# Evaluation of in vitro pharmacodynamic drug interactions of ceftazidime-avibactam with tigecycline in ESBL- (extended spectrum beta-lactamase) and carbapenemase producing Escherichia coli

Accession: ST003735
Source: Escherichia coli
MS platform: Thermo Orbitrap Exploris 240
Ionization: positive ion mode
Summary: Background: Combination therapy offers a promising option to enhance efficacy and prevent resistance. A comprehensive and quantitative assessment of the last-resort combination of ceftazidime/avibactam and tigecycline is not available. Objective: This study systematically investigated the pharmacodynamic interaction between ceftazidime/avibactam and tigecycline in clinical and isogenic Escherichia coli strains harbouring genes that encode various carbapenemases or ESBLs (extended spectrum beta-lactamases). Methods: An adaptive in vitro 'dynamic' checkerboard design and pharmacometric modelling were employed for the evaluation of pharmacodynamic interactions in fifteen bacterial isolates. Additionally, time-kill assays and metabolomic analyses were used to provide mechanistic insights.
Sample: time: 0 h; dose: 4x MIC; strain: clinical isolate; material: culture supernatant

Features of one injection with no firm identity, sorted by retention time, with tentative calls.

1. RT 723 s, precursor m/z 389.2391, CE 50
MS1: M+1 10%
84.0806 100 C5H10N+
129.1021 34 C6H13N2O+
86.0963 20 C5H12N+
101.1074 4 C5H13N2+
197.1651 4 C11H21N2O+
70.0648 2
56.0496 2
147.1134 2
130.0857 2
Which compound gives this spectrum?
[M+H]+ of C17H32N4O6; a weak lead is Lys-Ile-Glu, CCC(C)C(NC(=O)C(N)CCCCN)C(=O)NC(CCC(=O)O)C(=O)O or something close to it. Likely class: Polypeptides.
Chance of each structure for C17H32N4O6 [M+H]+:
  Lys-Ile-Glu, CCC(C)C(NC(=O)C(N)CCCCN)C(=O)NC(CCC(=O)O)C(=O)O: 0.30
  Lys-Leu-Glu, CC(C)CC(NC(=O)C(N)CCCCN)C(=O)NC(CCC(=O)O)C(=O)O: 0.11
  none of these: 0.59

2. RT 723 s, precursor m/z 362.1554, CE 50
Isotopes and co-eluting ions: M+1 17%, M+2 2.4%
72.0806 100 C4H10N+
73.0841 32
84.0443 30 C4H6NO+
264.0922 24
70.0287 24 C3H4NO+
148.0604 20 C5H10NO4+
102.0549 20 C4H8NO2+
263.0871 16 C9H15N2O7+ (C5H9NO lost)
131.0532 14
130.0500 12 C5H8NO3+
149.0648 11
55.0544 10 C4H7+
235.0821 10
84.0807 8 C5H10N+
What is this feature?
[M+H]+ of C14H23N3O8; a weak lead is Val-Asp-Glu, CC(C)C(N)C(=O)NC(CC(=O)O)C(=O)NC(CCC(=O)O)C(=O)O or something close to it.
Chance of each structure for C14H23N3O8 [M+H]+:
  Val-Asp-Glu, CC(C)C(N)C(=O)NC(CC(=O)O)C(=O)NC(CCC(=O)O)C(=O)O: 0.34
  none of these: 0.66

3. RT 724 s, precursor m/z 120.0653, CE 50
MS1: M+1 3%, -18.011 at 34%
103.0541 100
74.0599 62 C3H8NO+ (CH2O2 lost)
56.0494 62 C3H6N+ (CH2O2 + H2O lost)
93.0698 19
102.0547 14 C4H8NO2+ (H2O lost)
91.0540 9
77.0384 6
42.0336 4 C2H4N+ (C2H6O3 lost)
84.0442 4
105.0443 3
118.0653 3
57.0331 2
95.0493 2
Identity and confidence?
The ion is C4H10NO3+. Likely class: Carboxylic acids and derivatives. May be an in-source fragment.
